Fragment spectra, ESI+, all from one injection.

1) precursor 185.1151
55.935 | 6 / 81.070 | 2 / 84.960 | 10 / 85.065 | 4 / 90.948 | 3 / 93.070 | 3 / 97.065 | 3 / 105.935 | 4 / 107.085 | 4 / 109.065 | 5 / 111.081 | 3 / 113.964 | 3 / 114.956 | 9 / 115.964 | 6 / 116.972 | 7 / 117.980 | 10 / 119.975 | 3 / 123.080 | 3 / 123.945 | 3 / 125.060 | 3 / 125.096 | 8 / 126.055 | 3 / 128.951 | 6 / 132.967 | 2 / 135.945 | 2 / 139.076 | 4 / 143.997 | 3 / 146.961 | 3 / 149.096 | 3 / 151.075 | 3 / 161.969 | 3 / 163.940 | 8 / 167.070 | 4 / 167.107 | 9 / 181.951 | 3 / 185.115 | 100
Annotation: Ion formula C8H18NaO3+; adduct and structure open. This ion alone may not settle the call. Retention 1.2 min.

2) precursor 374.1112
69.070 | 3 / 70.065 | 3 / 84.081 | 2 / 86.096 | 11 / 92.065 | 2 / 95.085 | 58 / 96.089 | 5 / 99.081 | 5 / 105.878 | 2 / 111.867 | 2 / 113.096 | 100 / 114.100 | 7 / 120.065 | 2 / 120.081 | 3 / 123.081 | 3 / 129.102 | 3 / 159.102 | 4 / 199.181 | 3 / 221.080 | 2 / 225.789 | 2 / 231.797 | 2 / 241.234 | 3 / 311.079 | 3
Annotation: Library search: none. Candidate ion formulas, none certain: C12H24NO10S+ 0.38. By mass alone: 113.096 C7H13O+, 95.085 C7H11+, 86.096 C5H12N+. Retention 1.2 min.

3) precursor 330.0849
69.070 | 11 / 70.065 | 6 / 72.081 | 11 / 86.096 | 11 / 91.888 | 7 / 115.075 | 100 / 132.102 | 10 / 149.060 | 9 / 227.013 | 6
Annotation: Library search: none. Candidate ion formulas, none certain: C13H17ClN3O5+ 0.24. By mass alone: 132.102 C6H14NO2+, 115.075 C6H11O2+, 86.096 C5H12N+, 72.081 C4H10N+, 70.065 C4H8N+, 69.070 C5H9+. Retention 1.2 min.

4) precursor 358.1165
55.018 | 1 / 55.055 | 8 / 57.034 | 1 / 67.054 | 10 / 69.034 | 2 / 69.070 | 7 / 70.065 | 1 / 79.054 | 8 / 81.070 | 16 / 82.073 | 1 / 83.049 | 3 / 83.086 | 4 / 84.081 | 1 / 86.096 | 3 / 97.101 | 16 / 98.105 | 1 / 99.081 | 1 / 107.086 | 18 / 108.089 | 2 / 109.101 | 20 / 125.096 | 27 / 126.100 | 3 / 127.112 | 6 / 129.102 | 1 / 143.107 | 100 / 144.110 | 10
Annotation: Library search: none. Candidate ion formulas, none certain: C12H24NO9S+ 0.64. If C12H24NO9S+: assigned ions: 143.107 C8H15O2+, 127.112 C8H15O+, 125.096 C8H13O+, 109.101 C8H13+, 107.086 C8H11+, 97.101 C7H13+, 81.070 C6H9+, 79.054 C6H7+, 69.070 C5H9+, 67.054 C5H7+, 55.055 C4H7+. Retention 1.4 min.

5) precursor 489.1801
84.081 | 100 C5H10N+ / 85.084 | 5 / 86.096 | 5 C5H12N+ / 86.981 | 5 / 109.080 | 5 / 119.900 | 5 / 146.968 | 5 / 186.236 | 6 / 218.088 | 5 / 229.067 | 22 C12H11N3S+• / 229.817 | 6 / 241.078 | 8 / 242.074 | 7 C13H12N3S+ / 252.930 | 6 / 255.082 | 23 C14H13N3S+• / 256.090 | 44 C14H14N3S+ / 298.100 | 32 C16H16N3OS+ / 299.104 | 9 / 303.102 | 5 C20H15O3+ / 312.140 | 7 / 313.148 | 81 C17H21N4S+ (*N1c2ccccc2N=C(N2CCN(C)CC2)c2cc(C)sc21) / 314.152 | 12 / 331.169 | 7 / 355.159 | 70 / 356.162 | 18 / 432.121 | 8 / 489.180 | 64 C23H29N4O6S+ precursor
Annotation: [M+H]+ of C23H28N4O6S, probably Cc1cc2c(s1)N(C1OC(C(=O)O)C(O)C(O)C1O)c1ccccc1N=C2N1CCN(C)CC1. Class: Benzodiazepines. (p = 0.71). Retention 1.4 min.
Possible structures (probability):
  71% Cc1cc2c(s1)N(C1OC(C(=O)O)C(O)C(O)C1O)c1ccccc1N=C2N1CCN(C)CC1 as [M+H]+
  4% Cc1cc2c(s1)Nc1ccccc1N=C2N1CC[N+](C)(C2OC(C(=O)O)C(O)C(O)C2O)CC1 as [M]+
  25% none of these

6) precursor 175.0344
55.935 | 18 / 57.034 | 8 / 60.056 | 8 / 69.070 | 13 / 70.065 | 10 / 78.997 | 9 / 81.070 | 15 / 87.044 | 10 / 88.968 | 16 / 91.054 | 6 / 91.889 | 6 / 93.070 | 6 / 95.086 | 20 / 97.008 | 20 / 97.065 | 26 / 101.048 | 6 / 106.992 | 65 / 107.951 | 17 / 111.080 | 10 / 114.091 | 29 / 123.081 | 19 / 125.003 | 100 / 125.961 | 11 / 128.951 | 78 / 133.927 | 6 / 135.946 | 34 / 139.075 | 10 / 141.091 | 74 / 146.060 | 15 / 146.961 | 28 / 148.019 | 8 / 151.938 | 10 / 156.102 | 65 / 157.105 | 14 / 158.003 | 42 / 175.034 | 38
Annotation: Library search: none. Formula: undetermined. Retention 1.4 min.

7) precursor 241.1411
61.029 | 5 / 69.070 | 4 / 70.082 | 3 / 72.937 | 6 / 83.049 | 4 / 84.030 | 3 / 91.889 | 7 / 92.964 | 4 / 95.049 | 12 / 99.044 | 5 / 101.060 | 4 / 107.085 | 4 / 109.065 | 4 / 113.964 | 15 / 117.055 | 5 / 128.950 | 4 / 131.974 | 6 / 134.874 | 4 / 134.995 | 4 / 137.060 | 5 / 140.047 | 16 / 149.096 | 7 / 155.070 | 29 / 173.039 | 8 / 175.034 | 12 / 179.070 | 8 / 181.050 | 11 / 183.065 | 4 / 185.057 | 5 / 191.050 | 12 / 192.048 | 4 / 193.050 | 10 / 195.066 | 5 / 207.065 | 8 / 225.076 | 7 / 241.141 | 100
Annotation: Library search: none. Formula: undetermined. By mass alone: 117.055 C5H9O3+, 101.060 C5H9O2+, 69.070 C5H9+, 61.029 C2H5O2+. Retention 1.4 min.

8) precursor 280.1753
54.941 | 2 / 72.081 | 3 / 84.081 | 3 / 86.060 | 100 C4H8NO+ / 87.063 | 4 / 90.055 | 3 / 96.044 | 6 C5H6NO+ / 149.023 | 3 / 200.202 | 2
Annotation: Best ion formula, uncertain: C12H26NO6+. (p = 0.70). Retention 1.5 min.

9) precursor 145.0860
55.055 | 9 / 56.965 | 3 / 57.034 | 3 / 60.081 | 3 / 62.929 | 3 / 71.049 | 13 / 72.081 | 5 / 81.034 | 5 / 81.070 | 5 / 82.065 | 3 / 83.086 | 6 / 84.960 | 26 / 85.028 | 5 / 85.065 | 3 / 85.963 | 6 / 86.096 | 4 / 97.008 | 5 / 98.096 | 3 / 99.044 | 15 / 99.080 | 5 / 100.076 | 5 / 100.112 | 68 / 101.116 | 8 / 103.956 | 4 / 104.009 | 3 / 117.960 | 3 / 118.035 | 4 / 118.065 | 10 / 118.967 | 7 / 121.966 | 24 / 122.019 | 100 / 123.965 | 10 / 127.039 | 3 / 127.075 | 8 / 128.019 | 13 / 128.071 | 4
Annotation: Ion C7H13O3+, likely [M+H]+ of C7H12O3; structure open. Some main peaks are unassigned, so the spectrum may be mixed. Retention 1.6 min.

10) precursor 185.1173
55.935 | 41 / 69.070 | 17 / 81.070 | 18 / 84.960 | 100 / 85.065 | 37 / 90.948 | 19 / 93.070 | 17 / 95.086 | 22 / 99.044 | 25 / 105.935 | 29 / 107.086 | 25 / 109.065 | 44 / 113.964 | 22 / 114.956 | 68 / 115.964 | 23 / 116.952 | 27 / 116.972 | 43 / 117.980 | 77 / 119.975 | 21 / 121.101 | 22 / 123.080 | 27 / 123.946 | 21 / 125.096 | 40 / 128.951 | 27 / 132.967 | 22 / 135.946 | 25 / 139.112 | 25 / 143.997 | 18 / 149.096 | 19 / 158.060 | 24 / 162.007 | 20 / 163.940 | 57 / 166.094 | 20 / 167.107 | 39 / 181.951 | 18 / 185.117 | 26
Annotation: Ion formula C10H17O3+; adduct and structure open. This scan alone may not settle the call. Some main peaks are unassigned, so the spectrum may be mixed. Retention 1.6 min.

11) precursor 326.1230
55.018 | 5 C3H3O+ / 55.055 | 4 / 55.934 | 4 / 59.050 | 4 / 93.894 | 4 / 98.015 | 4 / 103.004 | 4 / 107.962 | 4 / 113.096 | 10 C7H13O+ / 120.081 | 5 C8H10N+ / 138.140 | 5 / 165.197 | 5 / 190.087 | 7 C11H12NO2+ / 202.805 | 4 / 233.036 | 7 / 234.931 | 4 / 236.091 | 100 C12H14NO4+ loss of C3H6O3 / 237.095 | 16 / 247.119 | 29 / 268.026 | 5 / 290.102 | 41 C15H16NO5+ loss of 2 H2O / 291.106 | 16 / 303.923 | 5 / 308.027 | 13 / 308.113 | 5 C15H18NO6+ loss of H2O
Annotation: Ion C15H20NO7+, likely [M+H]+ of C15H19NO7; structure open. (p = 0.70). Retention 1.6 min.
Possible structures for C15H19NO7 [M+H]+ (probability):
  15% O=C(O)C(Cc1ccccc1)N=CC1(O)OCC(O)C(O)C1O
  3% O=C(O)CCCC(NC(Cc1ccc(O)cc1)C(=O)O)C(=O)O
  82% none of these

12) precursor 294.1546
69.070 | 1 / 72.001 | 1 / 72.081 | 2 / 80.948 | 2 / 81.034 | 3 / 84.044 | 4 C4H6NO+ / 85.028 | 1 / 86.060 | 100 C4H8NO+ / 86.096 | 1 / 87.063 | 5 / 90.977 | 4 / 103.039 | 1 / 114.055 | 3 / 118.867 | 1 / 120.081 | 19 C8H10N+ / 121.084 | 2 / 124.964 | 1 / 136.076 | 7 C8H10NO+ / 139.841 | 1 / 149.060 | 1 / 152.107 | 1 / 160.061 | 2 / 166.086 | 12 C9H12NO2+ / 167.090 | 1 / 194.244 | 1 / 197.097 | 1 / 206.139 | 2 / 244.886 | 2 / 278.100 | 1
Annotation: Ion C12H24NO7+, likely [M+H]+ of C12H23NO7; structure open. (p = 0.72). Retention 1.7 min.

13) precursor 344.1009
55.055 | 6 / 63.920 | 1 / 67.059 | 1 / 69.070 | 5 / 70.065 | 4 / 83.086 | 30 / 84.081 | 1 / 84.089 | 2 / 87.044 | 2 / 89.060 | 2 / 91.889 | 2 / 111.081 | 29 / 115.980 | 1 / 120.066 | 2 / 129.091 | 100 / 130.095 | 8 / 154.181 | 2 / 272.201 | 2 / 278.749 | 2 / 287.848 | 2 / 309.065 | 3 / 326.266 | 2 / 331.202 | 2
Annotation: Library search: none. Candidate ion formulas, none certain: C11H22NO9S+ 0.44; C14H19ClN3O5+ 0.10. By mass alone: 129.091 C7H13O2+, 111.081 C7H11O+, 83.086 C6H11+, 55.055 C4H7+. Retention 1.8 min.

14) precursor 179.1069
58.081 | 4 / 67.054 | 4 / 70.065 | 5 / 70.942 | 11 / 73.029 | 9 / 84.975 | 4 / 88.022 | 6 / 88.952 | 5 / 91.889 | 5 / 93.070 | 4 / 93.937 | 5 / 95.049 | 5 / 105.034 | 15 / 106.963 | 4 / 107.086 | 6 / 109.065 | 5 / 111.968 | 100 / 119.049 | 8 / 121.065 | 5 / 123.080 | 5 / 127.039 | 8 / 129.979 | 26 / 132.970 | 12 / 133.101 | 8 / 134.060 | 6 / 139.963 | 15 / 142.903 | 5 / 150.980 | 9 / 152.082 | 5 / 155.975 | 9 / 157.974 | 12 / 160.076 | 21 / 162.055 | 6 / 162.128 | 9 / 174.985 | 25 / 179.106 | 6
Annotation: Best ion formula, uncertain: C11H15O2+. Some main peaks are unassigned, so the spectrum may be mixed. Retention 1.9 min.

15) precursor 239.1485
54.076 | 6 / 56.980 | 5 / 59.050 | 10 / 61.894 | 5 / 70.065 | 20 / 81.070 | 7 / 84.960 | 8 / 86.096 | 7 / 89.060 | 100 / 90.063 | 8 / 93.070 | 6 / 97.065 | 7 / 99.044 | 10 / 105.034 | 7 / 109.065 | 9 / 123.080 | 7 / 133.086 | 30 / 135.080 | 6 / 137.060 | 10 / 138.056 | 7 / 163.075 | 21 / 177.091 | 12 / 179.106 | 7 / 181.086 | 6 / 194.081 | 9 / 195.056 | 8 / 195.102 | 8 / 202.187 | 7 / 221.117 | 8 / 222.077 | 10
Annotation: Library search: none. Formula: undetermined. By mass alone: 133.086 C6H13O3+, 109.065 C7H9O+, 97.065 C6H9O+, 89.060 C4H9O2+, 86.096 C5H12N+, 70.065 C4H8N+, 59.050 C3H7O+. Commonly read as 133.086 (polyethylene glycol unit), 89.060 (polyethylene glycol unit), 70.065 (proline immonium), though other structures fit. Retention 1.9 min.

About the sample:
Species: Homo sapiens
Instrument: Q Exactive
Material: stool
Clinical group: schizophrenia
Method: positive mode, Q Exactive
Data set: Schizophrenia and aging study
Keywords: Metabolomics, Stool, LC/MS
Repository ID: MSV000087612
